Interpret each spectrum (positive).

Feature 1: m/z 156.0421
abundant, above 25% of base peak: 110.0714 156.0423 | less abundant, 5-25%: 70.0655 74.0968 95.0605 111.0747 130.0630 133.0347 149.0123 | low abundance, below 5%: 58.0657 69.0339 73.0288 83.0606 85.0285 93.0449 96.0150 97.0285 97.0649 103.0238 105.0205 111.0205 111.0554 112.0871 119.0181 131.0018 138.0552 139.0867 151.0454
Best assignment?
Tentative composition C3H11NO4P+. This spectrum alone may not be enough to confirm it. Some main peaks are unassigned, so the spectrum may be mixed. Eluted at 0.3 min.

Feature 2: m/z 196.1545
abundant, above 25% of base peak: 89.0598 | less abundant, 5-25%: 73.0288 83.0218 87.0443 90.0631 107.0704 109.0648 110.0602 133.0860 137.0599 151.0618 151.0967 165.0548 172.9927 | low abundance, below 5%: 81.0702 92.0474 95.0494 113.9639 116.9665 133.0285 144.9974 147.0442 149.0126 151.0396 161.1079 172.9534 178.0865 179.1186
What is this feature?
Tentative composition C8H22NO4+. Estimated probability 0.59. Eluted at 0.4 min.
Candidates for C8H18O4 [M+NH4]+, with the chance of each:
  2-[2-(2-Ethoxyethoxy)ethoxy]ethanol, CCOCCOCCOCCO, p=0.21
  not listed, p=0.79
Peaks:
  151.0967 C6H15O4+ (C2H7N lost)
  133.0860 C6H13O3+ (C2H9NO lost)
  107.0704 C4H11O3+ (C4H11NO lost)
  89.0598 C4H9O2+ (C4H13NO2 lost)
  87.0443 C4H7O2+ (C4H15NO2 lost)
  73.0288 C3H5O2+ (C5H17NO2 lost)

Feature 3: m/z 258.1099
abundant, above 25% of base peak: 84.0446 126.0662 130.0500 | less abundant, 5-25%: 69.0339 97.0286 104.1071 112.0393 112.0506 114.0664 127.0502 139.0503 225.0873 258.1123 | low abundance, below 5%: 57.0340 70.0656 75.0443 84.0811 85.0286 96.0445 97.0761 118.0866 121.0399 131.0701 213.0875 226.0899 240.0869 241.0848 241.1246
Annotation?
Tentative composition C8H21NO6P+. This scan alone may not settle the call. Estimated probability 0.87. Eluted at 0.4 min.
Peaks:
  258.1123 C8H21NO6P+ (precursor)
  130.0500 C5H8NO3+ (C3H13O3P lost)
  112.0393 C5H6NO2+ (C3H15O4P lost)
  104.1071 C5H14NO+ (C3H7O5P lost)
  97.0286 C5H5O2+ (C3H16NO4P lost)
  85.0286 C4H5O2+ (C4H16NO4P lost)
  84.0446 C4H6NO+ (C4H15O5P lost)
  75.0443 C3H7O2+ (C5H14NO4P lost)
  69.0339 C4H5O+ (C4H16NO5P lost)

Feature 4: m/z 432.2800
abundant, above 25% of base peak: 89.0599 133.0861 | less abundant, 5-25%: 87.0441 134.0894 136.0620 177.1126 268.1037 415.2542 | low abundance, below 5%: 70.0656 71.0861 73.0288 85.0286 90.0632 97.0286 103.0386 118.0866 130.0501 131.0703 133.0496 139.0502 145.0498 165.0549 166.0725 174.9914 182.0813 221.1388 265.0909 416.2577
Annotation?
Likely Nonaethylene glycol, OCCOCCOCCOCCOCCOCCOCCOCCOCCO (C18H38O10, [M+NH4]+). Class: Organooxygen compounds. Estimated probability 0.86. Eluted at 0.4 min.
Candidates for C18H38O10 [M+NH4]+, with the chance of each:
  Nonaethylene glycol, OCCOCCOCCOCCOCCOCCOCCOCCOCCO, p=0.86
  not listed, p=0.14
Peaks:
  415.2542 C18H39O10+ (NH3 lost)
  177.1126 C8H17O4+ (piece *CCOCCOCCOCCO)
  133.0861 C6H13O3+ (piece *CCOCCOCCO)
  89.0599 C4H9O2+ (piece *CCOCCO)
  87.0441 C4H7O2+

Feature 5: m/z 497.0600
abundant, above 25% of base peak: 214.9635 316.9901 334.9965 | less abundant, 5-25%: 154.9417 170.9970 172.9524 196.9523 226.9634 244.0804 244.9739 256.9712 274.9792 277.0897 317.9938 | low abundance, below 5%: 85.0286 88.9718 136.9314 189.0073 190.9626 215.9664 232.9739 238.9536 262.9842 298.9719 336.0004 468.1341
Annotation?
Reads as inorganic or metal-containing ion. Estimated probability 0.80. Eluted at 0.3 min.

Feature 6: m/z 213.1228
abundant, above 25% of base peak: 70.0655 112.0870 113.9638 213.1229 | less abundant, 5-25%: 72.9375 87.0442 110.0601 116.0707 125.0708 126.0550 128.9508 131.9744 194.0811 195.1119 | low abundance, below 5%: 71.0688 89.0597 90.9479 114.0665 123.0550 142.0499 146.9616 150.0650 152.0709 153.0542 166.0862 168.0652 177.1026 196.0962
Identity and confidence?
[M+H]+ of C10H16N2O3; a weak lead is Pro-Pro, O=C(O)C1CCCN1C(=O)C1CCCN1 or something close to it. Class: Carboxylic acids and derivatives. Estimated probability 0.62. Eluted at 0.4 min.
Candidates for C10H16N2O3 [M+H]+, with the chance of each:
  Pro-Pro, O=C(O)C1CCCN1C(=O)C1CCCN1, p=0.62
  not listed, p=0.38
Peaks:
  213.1229 C10H17N2O3+ (precursor)
  195.1119 C10H15N2O2+ (H2O lost)
  177.1026 C10H13N2O+ (2 H2O lost)
  126.0550 C6H8NO2+ (C4H9NO lost)
  125.0708 C6H9N2O+ (C4H8O2 lost)
  116.0707 C5H10NO2+ (C5H7NO lost)
  110.0601 C6H8NO+ (C4H9NO2 lost)
  87.0442 C4H7O2+ (C6H10N2O lost)
  70.0655 C4H8N+ (C6H9NO3 lost)

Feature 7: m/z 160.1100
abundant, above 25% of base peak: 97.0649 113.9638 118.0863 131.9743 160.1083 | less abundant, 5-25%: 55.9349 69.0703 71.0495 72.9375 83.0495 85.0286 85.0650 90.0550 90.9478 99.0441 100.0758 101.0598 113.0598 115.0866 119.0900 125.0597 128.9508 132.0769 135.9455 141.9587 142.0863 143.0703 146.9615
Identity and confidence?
Likely formula C6H13N3O2 ([M+H]+, ion C6H14N3O2+). Eluted at 0.4 min.

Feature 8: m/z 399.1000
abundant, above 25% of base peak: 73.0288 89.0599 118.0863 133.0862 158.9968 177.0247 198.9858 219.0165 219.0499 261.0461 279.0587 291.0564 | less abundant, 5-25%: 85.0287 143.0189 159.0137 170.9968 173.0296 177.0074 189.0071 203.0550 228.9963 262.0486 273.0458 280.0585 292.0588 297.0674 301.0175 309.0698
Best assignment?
Formula candidates: C14H20N2NaO10+, score 0.25. Fragments with one fitting formula: 118.0863 C5H12NO2+, 89.0599 C4H9O2+, 85.0287 C4H5O2+, 73.0288 C3H5O2+. Commonly read as 89.0599 (polyethylene glycol unit), though other structures fit. Eluted at 0.3 min.

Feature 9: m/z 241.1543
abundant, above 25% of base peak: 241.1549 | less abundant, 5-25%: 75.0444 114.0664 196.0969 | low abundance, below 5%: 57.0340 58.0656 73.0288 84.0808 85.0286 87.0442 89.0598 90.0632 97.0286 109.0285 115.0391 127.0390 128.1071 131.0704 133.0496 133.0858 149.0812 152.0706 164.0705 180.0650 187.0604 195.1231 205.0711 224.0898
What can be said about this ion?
Tentative composition C12H21N2O3+. This scan alone may not settle the call. Estimated probability 0.87. Eluted at 0.4 min.
Peaks:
  241.1549 C12H21N2O3+ (precursor)
  196.0969 C10H14NO3+ (C2H7N lost)
  164.0705 C9H10NO2+ (C3H11NO lost)
  152.0706 C8H10NO2+ (C4H11NO lost)
  131.0704 C6H11O3+ (C6H10N2 lost)
  128.1071 C7H14NO+ (C5H7NO2 lost)
  127.0390 C6H7O3+ (C6H14N2 lost)
  115.0391 C5H7O3+ (C7H14N2 lost)
  109.0285 C6H5O2+ (C6H16N2O lost)
  97.0286 C5H5O2+ (C7H16N2O lost)
  87.0442 C4H7O2+ (C8H14N2O lost)
  85.0286 C4H5O2+ (C8H16N2O lost)
  84.0808 C5H10N+ (C7H11NO3 lost)
  75.0444 C3H7O2+ (C9H14N2O lost)
  73.0288 C3H5O2+ (C9H16N2O lost)
  58.0656 C3H8N+ (C9H13NO3 lost)
  57.0340 C3H5O+ (C9H16N2O2 lost)

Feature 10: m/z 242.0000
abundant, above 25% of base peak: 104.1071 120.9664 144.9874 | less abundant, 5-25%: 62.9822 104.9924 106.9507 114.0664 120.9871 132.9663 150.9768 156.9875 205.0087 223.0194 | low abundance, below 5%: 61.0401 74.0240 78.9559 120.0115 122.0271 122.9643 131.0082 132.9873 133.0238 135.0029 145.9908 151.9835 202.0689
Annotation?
Reads as inorganic or metal-containing ion. This scan alone may not settle the call. Estimated probability 0.77. Eluted at 0.3 min.

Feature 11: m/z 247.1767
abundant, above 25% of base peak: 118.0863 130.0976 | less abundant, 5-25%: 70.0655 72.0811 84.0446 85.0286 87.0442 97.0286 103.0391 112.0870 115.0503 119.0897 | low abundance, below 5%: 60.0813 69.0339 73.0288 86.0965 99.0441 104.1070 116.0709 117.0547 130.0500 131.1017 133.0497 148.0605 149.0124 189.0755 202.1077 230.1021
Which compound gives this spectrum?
Formula candidates: C10H23N4O3+, score 0.14. Fragments with one fitting formula: 118.0863 C5H12NO2+, 84.0446 C4H6NO+, 72.0811 C4H10N+, 70.0655 C4H8N+. Eluted at 0.3 min.

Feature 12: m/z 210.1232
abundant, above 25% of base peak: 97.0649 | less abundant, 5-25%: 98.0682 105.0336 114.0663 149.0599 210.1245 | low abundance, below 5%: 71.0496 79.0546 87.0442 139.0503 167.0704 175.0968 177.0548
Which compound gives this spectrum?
Likely formula C10H15N3O2 ([M+H]+, ion C10H16N3O2+). Estimated probability 0.76. Eluted at 0.4 min.
Peaks:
  210.1245 C10H16N3O2+ (precursor)
  149.0599 C9H9O2+ (CH7N3 lost)
  114.0663 C4H8N3O+ (C6H8O lost)
  105.0336 C7H5O+ (C3H11N3O lost)
  97.0649 C6H9O+ (C4H7N3O lost)
  87.0442 C4H7O2+ (C6H9N3 lost)

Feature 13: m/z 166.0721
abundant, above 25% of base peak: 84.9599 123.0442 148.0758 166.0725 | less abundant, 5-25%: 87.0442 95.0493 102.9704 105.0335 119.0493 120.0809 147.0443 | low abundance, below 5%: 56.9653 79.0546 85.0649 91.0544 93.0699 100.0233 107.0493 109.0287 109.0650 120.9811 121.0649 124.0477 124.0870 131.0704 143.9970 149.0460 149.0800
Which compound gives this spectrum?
Tentative composition C6H8N5O+. This ion alone may not settle the call. Eluted at 0.4 min.

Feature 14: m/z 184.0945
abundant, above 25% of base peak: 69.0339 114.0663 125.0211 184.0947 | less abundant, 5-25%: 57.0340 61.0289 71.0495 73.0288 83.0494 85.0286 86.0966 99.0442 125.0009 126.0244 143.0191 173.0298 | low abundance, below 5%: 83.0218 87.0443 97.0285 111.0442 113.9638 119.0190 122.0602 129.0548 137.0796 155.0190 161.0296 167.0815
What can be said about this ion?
Likely Carnitine, C[N+](C)(C)CC(O)CC(=O)O (C7H15NO3, [M+Na]+). This scan alone may not settle the call. Estimated probability 0.72. Eluted at 0.3 min.
Candidates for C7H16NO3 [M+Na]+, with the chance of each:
  Carnitine, C[N+](C)(C)CC(O)CC(=O)O, p=0.72
  not listed, p=0.28
Peaks:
  184.0947 C7H15NNaO3+ (precursor)
  125.0211 C4H6NaO3+ (C3H9N lost)
  111.0442 C6H7O2+ (CH8NNaO lost)
  99.0442 C5H7O2+ (C2H8NNaO lost)
  86.0966 C5H12N+ (C2H3NaO3 lost)
  85.0286 C4H5O2+ acylcarnitine marker
  83.0494 C5H7O+ (C2H8NNaO2 lost)
  73.0288 C3H5O2+ (C4H10NNaO lost)
  71.0495 C4H7O+ (C3H8NNaO2 lost)
  69.0339 C4H5O+ (C3H10NNaO2 lost)
  61.0289 C2H5O2+ (C5H10NNaO lost)
  57.0340 C3H5O+ (C4H10NNaO2 lost)

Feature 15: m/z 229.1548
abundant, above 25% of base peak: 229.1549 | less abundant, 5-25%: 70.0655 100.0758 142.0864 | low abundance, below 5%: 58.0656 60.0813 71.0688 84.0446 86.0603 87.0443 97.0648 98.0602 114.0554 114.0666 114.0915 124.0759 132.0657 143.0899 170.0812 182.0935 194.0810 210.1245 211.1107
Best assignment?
Tentatively Tmap, CC(C(=O)N1CCCC1C(=O)[O-])[N+](C)(C)C (C11H21N2O3, [M]+). Class: Carboxylic acids and derivatives. Estimated probability 0.67. Eluted at 0.4 min.
Candidates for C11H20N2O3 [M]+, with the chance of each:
  Tmap, CC(C(=O)N1CCCC1C(=O)[O-])[N+](C)(C)C, p=0.67
  not listed, p=0.33
Peaks:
  229.1549 C11H21N2O3+ (precursor)
  170.0812 C8H12NO3+ (C3H9N lost)
  142.0864 C7H12NO2+ (C4H9NO lost)
  132.0657 C5H10NO3+ (C6H11N lost)
  124.0759 C7H10NO+ (C4H11NO2 lost)
  114.0915 C6H12NO+ (C5H9NO2 lost)
  114.0554 C5H8NO2+ (C6H13NO lost)
  100.0758 C5H10NO+ (C6H11NO2 lost)
  98.0602 C5H8NO+ (C6H13NO2 lost)
  97.0648 C6H9O+ (C5H12N2O2 lost)
  87.0443 C4H7O2+ (C7H14N2O lost)
  86.0603 C4H8NO+ (C7H13NO2 lost)
  70.0655 C4H8N+ (C7H13NO3 lost)
  60.0813 C3H10N+ (C8H11NO3 lost)
  58.0656 C3H8N+ (C8H13NO3 lost)

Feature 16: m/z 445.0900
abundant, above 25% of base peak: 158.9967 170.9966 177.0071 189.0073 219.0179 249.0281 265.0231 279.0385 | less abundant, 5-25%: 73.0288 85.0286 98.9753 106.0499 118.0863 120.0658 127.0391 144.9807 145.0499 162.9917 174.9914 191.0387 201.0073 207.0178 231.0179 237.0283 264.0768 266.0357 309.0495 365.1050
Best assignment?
Formula candidates: C17H21N2O10S+, score 0.24. Fragments with one fitting formula: 120.0658 C4H10NO3+, 118.0863 C5H12NO2+, 106.0499 C3H8NO3+, 85.0286 C4H5O2+, 73.0288 C3H5O2+. Eluted at 0.3 min.

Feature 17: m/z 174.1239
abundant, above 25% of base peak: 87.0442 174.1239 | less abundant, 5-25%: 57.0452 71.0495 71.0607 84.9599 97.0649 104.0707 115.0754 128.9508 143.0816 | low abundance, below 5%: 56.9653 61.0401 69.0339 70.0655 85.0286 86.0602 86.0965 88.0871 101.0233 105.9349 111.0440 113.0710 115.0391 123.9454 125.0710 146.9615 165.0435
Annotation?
Tentative composition C7H16N3O2+. Estimated probability 0.59. Eluted at 0.4 min.
Peaks:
  174.1239 C7H16N3O2+ (precursor)
  143.0816 C6H11N2O2+ (CH5N lost)
  125.0710 C6H9N2O+ (CH7NO lost)
  115.0754 C6H11O2+ (CH5N3 lost)
  113.0710 C5H9N2O+ (C2H7NO lost)
  104.0707 C4H10NO2+ (C3H6N2 lost)
  97.0649 C6H9O+ (CH7N3O lost)
  88.0871 C3H10N3+ (C4H6O2 lost)
  87.0442 C4H7O2+ (C3H9N3 lost)
  86.0965 C5H12N+ (C2H4N2O2 lost)
  86.0602 C4H8NO+ (C3H8N2O lost)
  85.0286 C4H5O2+ (C3H11N3 lost)
  71.0607 C3H7N2+ (C4H9NO2 lost)
  71.0495 C4H7O+ (C3H9N3O lost)
  70.0655 C4H8N+ (C3H8N2O2 lost)
  69.0339 C4H5O+ (C3H11N3O lost)
  57.0452 C2H5N2+ (C5H11NO2 lost)

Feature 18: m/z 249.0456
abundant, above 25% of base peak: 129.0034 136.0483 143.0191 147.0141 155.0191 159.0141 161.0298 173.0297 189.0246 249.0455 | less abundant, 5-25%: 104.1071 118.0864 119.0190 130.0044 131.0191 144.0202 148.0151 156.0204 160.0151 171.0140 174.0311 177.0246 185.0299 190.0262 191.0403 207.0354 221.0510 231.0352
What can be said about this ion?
Formula candidates: C6H9N4O7+, score 0.11. Mass differences fit CO to 221.0510, C2H4O2 to 189.0246. Eluted at 0.3 min.

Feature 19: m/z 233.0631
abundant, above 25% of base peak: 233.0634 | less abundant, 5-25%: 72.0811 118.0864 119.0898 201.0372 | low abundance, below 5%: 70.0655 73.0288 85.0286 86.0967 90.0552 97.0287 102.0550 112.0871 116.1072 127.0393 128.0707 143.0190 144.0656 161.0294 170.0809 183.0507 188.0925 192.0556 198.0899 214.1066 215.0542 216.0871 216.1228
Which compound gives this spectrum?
Mass differences fit CH4O to 201.0372. Fragments with one fitting formula: 102.0550 C4H8NO2+, 90.0552 C3H8NO2+, 73.0288 C3H5O2+, 70.0655 C4H8N+. Commonly read as 70.0655 (proline immonium), though other structures fit. Eluted at 0.3 min.

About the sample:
Species: Homo sapiens
Instrument: Q Exactive
Material: feces
Method: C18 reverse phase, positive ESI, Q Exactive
Extract: ethanol-water (9:1)
Time: day 3
